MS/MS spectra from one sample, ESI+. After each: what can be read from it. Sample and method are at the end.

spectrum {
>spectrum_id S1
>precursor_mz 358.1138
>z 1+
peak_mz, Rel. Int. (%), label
178.0500, 100, C9H8NO3+
150.0552, 19, C8H8NO2+
179.0536, 12, 
196.0607, 8, C9H10NO4+
}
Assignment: [M+H]+ of C15H19NO9; probably HMBOA + O-Hex, COc1ccc2c(c1)OC(OC1OC(CO)C(O)C(O)C1O)C(=O)N2 or a near isomer. Retention time: 2.0 min.
Structure candidates for C15H19NO9 [M+H]+, most likely first: HMBOA + O-Hex, COc1ccc2c(c1)OC(OC1OC(CO)C(O)C(O)C1O)C(=O)N2, p=75%; COc1ccc2c(c1)OC(C1OC(CO)C(O)C(O)C1O)C(=O)N2O, p=3%; something else, p=22%

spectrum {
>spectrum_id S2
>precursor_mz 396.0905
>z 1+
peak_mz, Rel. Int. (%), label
185.0423, 100, C6H10NaO5+
231.0477, 39, C7H12NaO7+
203.0526, 19, C6H12NaO6+
396.0900, 10, precursor
186.0487, 8, 
379.0871, 5, 
232.0549, 4, 
161.0449, 3, 
169.0498, 3, 
}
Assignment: [M+Na]+ of C15H19NO10; probably DIMBOA + O-Hex, COc1ccc2c(c1)OC(OC1OC(CO)C(O)C(O)C1O)C(=O)N2O or a near isomer. Retention time: 2.0 min.
Structure candidates for C15H19NO10 [M+Na]+, most likely first: DIMBOA + O-Hex, COc1ccc2c(c1)OC(OC1OC(CO)C(O)C(O)C1O)C(=O)N2O, p=86%; something else, p=14%

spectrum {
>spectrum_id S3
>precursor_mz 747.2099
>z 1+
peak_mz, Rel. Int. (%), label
194.0449, 100, C9H8NO4+
166.0500, 90, C8H8NO3+
212.0555, 35, C9H10NO5+
195.0484, 11, 
167.0535, 9, 
110.0601, 5, C6H8NO+
138.0550, 4, C7H8NO2+
123.0441, 4, 
213.0590, 4, 
95.0492, 3, 
}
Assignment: Tentative composition C30H39N2O20+. Likely class: Organooxygen compounds. Retention time: 2.0 min.
Structure candidates for C15H19NO10 [2M+H]+, most likely first: DIMBOA + O-Hex, COc1ccc2c(c1)OC(OC1OC(CO)C(O)C(O)C1O)C(=O)N2O, p=30%; something else, p=70%

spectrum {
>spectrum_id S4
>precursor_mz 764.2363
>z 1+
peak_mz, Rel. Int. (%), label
194.0449, 100, C9H8NO4+
166.0500, 91, C8H8NO3+
212.0555, 67, C9H10NO5+
195.0484, 11, 
167.0535, 7, 
213.0589, 7, 
85.0286, 5, C4H5O2+
138.0550, 5, C7H8NO2+
110.0601, 3, 
123.0441, 3, 
}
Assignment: Tentative composition C30H42N3O20+. This ion alone may not settle the call. Retention time: 2.0 min.

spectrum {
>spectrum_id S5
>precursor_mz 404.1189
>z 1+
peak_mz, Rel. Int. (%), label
224.0555, 100, C10H10NO5+
196.0605, 78, C9H10NO4+
181.0370, 22, C8H7NO4+•
225.0594, 15, 
137.0473, 13, C7H7NO2+•
153.0544, 10, C8H9O3+
197.0639, 9, 
179.0577, 5, 
242.0658, 4, 
125.0596, 4, 
168.0656, 4, 
123.0441, 3, 
166.0136, 3, 
164.0343, 3, 
}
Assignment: Tentatively COc1ccc2c(c1OC)OC(OC1OC(CO)C(O)C(O)C1O)C(=O)N2O or a related isomer (C16H21NO11, [M+H]+). Likely class: Organooxygen compounds. Retention time: 2.0 min.
Structure candidates for C16H21NO11 [M+H]+, most likely first: COc1ccc2c(c1OC)OC(OC1OC(CO)C(O)C(O)C1O)C(=O)N2O, p=58%; COc1cc2c(cc1OC)N(O)C(=O)C(OC1OC(CO)C(O)C(O)C1O)O2 (in silico), p=3%; something else, p=39%

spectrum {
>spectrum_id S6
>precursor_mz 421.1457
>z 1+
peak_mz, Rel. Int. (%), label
224.0555, 100, C10H10NO5+
196.0604, 68, C9H10NO4+
242.0658, 15, C10H12NO6+
225.0592, 14, 
181.0369, 14, C8H7NO4+•
197.0639, 8, 
153.0544, 7, C8H9O3+
137.0472, 7, 
}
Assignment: [M+NH4]+ of C16H21NO11; probably COc1ccc2c(c1OC)OC(OC1OC(CO)C(O)C(O)C1O)C(=O)N2O or a near isomer. Likely class: Organooxygen compounds. Retention time: 2.0 min.
Structure candidates for C16H21NO11 [M+NH4]+, most likely first: COc1ccc2c(c1OC)OC(OC1OC(CO)C(O)C(O)C1O)C(=O)N2O, p=72%; something else, p=28%

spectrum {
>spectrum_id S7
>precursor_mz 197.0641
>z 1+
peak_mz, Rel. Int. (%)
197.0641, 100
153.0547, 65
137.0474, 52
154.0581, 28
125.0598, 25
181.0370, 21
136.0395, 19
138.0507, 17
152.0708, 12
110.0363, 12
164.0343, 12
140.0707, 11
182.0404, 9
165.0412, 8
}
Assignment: C9H10NO4+; most likely C9H9NO4 as [M+H]+. No structure assigned. What was isolated is the M+1 isotope of that ion. Retention time: 2.0 min.

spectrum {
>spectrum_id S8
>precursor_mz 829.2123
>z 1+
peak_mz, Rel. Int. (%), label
426.1006, 100, C16H21NNaO11+
185.0420, 63, C6H10NaO5+
231.0475, 36, C7H12NaO7+
427.1040, 21, 
203.0525, 15, C6H12NaO6+
191.0552, 14, C7H11O6+
186.0455, 5, 
}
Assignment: Tentative composition C32H42N2NaO22+. Likely class: Organooxygen compounds. Retention time: 2.0 min.

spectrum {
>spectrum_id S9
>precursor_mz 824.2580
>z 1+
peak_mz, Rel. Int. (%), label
224.0555, 100, C10H10NO5+
196.0605, 59, C9H10NO4+
242.0659, 56, C10H12NO6+
225.0592, 13, 
181.0369, 10, C8H7NO4+•
243.0691, 7, 
197.0639, 6, 
153.0545, 4, C8H9O3+
}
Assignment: Tentative composition C32H46N3O22+. This ion alone may not settle the call. Retention time: 2.0 min.

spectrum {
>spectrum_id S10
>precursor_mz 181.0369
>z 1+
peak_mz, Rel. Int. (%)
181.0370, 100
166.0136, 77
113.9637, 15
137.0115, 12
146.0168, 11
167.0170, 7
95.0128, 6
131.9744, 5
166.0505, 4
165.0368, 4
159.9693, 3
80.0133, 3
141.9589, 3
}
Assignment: Reads as calcium adduct ion (CaC2H11N3O4+). Retention time: 2.0 min.

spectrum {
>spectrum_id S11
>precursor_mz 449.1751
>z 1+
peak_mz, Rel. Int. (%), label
224.0555, 100, C10H10NO5+
196.0605, 59, C9H10NO4+
287.0550, 27, C15H11O6+
242.0654, 25, C10H12NO6+
225.0596, 15, 
181.0372, 12, C8H7NO4+•
197.0667, 9, 
137.0483, 6, 
224.0353, 5, 
}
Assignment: C18H29N2O11+; most likely C18H25NO11 as [M+NH4]+. No structure assigned. Retention time: 2.0 min.

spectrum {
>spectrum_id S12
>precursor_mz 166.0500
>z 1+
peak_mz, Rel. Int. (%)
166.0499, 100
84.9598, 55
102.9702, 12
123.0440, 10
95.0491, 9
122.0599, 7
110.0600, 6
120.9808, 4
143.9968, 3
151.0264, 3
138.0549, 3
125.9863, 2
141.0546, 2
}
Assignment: The ion is C8H8NO3+. May be an in-source fragment. Retention time: 2.1 min.

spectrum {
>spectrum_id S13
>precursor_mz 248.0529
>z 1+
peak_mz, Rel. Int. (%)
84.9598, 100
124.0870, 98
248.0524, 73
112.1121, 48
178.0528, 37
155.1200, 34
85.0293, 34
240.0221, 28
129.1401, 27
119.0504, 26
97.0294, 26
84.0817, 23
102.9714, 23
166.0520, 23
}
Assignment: Tentative composition C10H11NNaO5+. A better scan would help confirm this. Much of the strong signal is not assigned to this ion. Retention time: 2.1 min.

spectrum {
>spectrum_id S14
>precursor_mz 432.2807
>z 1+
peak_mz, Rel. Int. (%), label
89.0597, 100, C4H9O2+
133.0859, 66, C6H13O3+
177.1121, 18, C8H17O4+
415.2537, 17, C18H39O10+ (NH3 lost)
87.0441, 6, C4H7O2+
90.0630, 5, 
134.0893, 5, 
416.2570, 4, 
221.1380, 3, 
}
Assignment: [M+NH4]+ of C18H38O10, probably Nonaethylene glycol, OCCOCCOCCOCCOCCOCCOCCOCCOCCO. Likely class: Organooxygen compounds. Retention time: 2.1 min.
Structure candidates for C18H38O10 [M+NH4]+, most likely first: Nonaethylene glycol, OCCOCCOCCOCCOCCOCCOCCOCCOCCO, p=88%; something else, p=12%

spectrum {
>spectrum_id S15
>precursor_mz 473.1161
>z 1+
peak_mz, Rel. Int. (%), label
248.0529, 100, C10H11NNaO5+
270.0319, 28, 
84.9605, 19, 
86.0970, 8, C5H12N+
429.0671, 7, 
403.9651, 7, 
365.1675, 6, 
242.0379, 6, 
249.0575, 5, 
145.0603, 5, C5H9N2O3+
342.1151, 5, 
134.9862, 4, 
169.8953, 4, 
}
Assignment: Tentative composition C20H22N2NaO10+. This ion alone may not settle the call. Retention time: 2.1 min.

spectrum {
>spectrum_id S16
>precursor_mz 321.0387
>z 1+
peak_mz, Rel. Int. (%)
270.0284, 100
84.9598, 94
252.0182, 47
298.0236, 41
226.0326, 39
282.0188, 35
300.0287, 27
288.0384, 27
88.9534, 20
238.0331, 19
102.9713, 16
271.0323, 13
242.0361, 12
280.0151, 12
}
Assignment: Reads as calcium adduct ion (CaC12H13N2O6+). Retention time: 2.1 min.

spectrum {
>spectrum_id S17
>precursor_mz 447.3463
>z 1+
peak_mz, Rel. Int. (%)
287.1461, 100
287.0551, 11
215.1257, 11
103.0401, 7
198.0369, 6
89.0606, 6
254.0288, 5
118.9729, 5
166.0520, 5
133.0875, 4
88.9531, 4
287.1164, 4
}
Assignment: Tentative composition C28H47O4+. A better scan would help confirm this. Much of the strong signal is not assigned to this ion. Retention time: 2.1 min.

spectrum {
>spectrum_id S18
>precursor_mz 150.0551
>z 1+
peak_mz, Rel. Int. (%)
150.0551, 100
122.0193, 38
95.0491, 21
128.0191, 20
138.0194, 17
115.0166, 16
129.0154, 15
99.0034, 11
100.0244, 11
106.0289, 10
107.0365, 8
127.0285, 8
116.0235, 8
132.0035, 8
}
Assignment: Tentative composition C8H8NO2+. Retention time: 2.1 min.

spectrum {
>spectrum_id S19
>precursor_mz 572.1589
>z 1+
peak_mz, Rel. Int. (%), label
347.0951, 100, C12H20NaO10+
541.1402, 86, C21H28NNaO14+•
201.0369, 76, C6H10NaO6+
185.0421, 46, C6H10NaO5+
331.0996, 37, C12H20NaO9+
169.0472, 34, C6H10NaO4+
113.0210, 32, C3H6NaO3+
259.0786, 31, C9H16NaO7+
542.1437, 31, 
141.0521, 30, C5H10NaO3+
393.1004, 27, C13H22NaO12+
203.0527, 26, C6H12NaO6+
287.0732, 25, 
348.1006, 25, 
}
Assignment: Tentative composition C22H31NNaO15+. Retention time: 2.1 min.

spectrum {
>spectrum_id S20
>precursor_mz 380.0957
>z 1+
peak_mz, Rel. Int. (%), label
380.0958, 100, precursor
349.0769, 81, C14H16NNaO8+•
169.0472, 60, C6H10NaO4+
113.0209, 51, C3H6NaO3+
127.0366, 46, C4H8NaO3+
157.0473, 45, C5H10NaO4+
97.0261, 42, C3H6NaO2+
96.0182, 41, 
125.0210, 38, C4H6NaO3+
95.0104, 38, C3H4NaO2+
141.0522, 35, C5H10NaO3+
170.0213, 29, C8H5NNaO2+
185.0423, 28, C6H10NaO5+
186.0498, 27, 
}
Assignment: C15H19NNaO9+; most likely C15H19NO9 as [M+Na]+. No structure assigned. Retention time: 2.1 min.
Structure candidates for C15H19NO9 [M+Na]+, most likely first: CON1C(=O)C(OC2OC(CO)C(O)C(O)C2O)Oc2ccccc21, p=45%; something else, p=55%

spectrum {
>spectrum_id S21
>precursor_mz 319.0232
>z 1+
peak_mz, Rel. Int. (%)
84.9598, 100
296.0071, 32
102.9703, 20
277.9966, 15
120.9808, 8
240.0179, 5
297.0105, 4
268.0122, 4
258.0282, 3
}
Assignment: Reads as calcium adduct ion (CaC12H11N2O6+). Retention time: 2.1 min.

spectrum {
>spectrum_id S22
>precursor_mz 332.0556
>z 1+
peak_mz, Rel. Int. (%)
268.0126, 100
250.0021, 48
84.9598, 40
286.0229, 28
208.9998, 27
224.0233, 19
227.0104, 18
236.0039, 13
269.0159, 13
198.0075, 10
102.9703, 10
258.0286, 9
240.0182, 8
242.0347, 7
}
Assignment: Reads as metal adduct ion. Retention time: 2.2 min.

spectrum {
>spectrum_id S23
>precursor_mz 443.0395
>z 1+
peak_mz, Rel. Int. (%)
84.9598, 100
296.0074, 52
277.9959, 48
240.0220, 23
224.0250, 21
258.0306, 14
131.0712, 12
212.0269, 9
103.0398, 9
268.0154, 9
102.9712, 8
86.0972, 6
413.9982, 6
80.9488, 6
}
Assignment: Formula: undetermined. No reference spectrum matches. Retention time: 2.2 min.

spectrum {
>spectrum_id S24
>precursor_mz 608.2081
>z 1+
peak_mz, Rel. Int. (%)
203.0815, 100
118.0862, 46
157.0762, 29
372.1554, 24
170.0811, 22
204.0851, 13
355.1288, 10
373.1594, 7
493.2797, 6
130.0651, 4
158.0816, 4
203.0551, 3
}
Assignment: By mass alone: 170.0811 C8H12NO3+, 157.0762 C10H9N2+, 118.0862 C5H12NO2+. Formula: undetermined. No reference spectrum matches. Retention time: 2.2 min.

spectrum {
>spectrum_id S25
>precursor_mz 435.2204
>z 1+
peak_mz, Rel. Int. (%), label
435.2198, 100, precursor
151.0389, 37, C8H7O3+
273.1717, 11, 
124.0406, 6, 
238.9186, 4, 
149.0247, 4, 
106.0296, 3, 
220.9082, 3, 
85.0288, 2, C4H5O2+
84.9601, 2, 
192.9125, 2, 
275.7191, 2, 
417.8591, 2, 
89.0592, 2, C4H9O2+
}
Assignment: C18H36NaO10+; most likely C18H36O10 as [M+Na]+. No structure assigned. A better scan would help confirm this. Retention time: 2.2 min.

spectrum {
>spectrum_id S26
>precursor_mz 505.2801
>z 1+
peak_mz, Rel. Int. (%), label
271.1071, 100, C15H15N2O3+
505.2811, 72, precursor
265.0857, 42, C17H13O3+
133.0859, 31, 
89.0599, 30, 
462.2472, 19, 
266.0927, 17, C15H12N3O2+
463.2474, 15, C27H33N3O4+•
153.1035, 8, 
177.1136, 7, 
419.2006, 6, 
137.0615, 5, 
84.0817, 5, C5H10N+
120.0582, 5, 
}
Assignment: Tentative composition C29H37N4O4+. A better scan would help confirm this. Retention time: 2.2 min.

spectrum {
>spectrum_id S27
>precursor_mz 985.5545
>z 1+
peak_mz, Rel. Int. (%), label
493.2808, 100, 
494.2838, 32, 
265.0857, 13, 
155.1178, 8, C8H15N2O+
229.2022, 5, C11H25N4O+
464.2540, 5, C27H34N3O4+
251.0702, 4, C16H11O3+
450.2387, 4, C26H32N3O4+
98.0966, 4, 
495.2865, 4, 
214.1917, 3, 
}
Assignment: Tentative composition C56H73N8O8+. Retention time: 2.2 min.

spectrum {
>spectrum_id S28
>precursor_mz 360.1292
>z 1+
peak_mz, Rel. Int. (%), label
127.0390, 100, C6H7O3+
85.0285, 75, C4H5O2+
145.0498, 46, C6H9O4+
97.0285, 42, C5H5O2+
105.0182, 38, C3H5O4+
109.0283, 36, C6H5O2+
159.0288, 32, C6H7O5+
84.9605, 14, 
99.0451, 13, C5H7O2+
87.0085, 13, C3H3O3+
81.0343, 12, C5H5O+
197.1202, 12, C14H15N+•
231.0535, 12, C12H9NO4+•
296.0116, 11, 
}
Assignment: [M+NH4]+ of C15H18O9; probably O=C(O)CC(=O)OCC1OC(Oc2ccccc2)C(O)C(O)C1O or a near isomer. Retention time: 2.2 min.
Structure candidates for C15H18O9 [M+NH4]+, most likely first: O=C(O)CC(=O)OCC1OC(Oc2ccccc2)C(O)C(O)C1O, p=70%; something else, p=30%

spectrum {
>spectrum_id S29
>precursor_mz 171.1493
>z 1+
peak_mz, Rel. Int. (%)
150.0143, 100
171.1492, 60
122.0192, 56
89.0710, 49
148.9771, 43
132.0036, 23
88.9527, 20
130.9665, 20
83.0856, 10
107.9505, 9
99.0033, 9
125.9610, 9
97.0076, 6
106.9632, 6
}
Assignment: Tentative composition C9H19N2O+. This ion alone may not settle the call. Much of the strong signal is not assigned to this ion. Retention time: 2.2 min.

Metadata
Species: Zea mays
MS platform: Q-Exactive
Preparation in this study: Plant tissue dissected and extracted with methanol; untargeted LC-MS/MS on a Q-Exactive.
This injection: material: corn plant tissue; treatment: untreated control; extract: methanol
Data set: Corn-Bacillus Interaction V
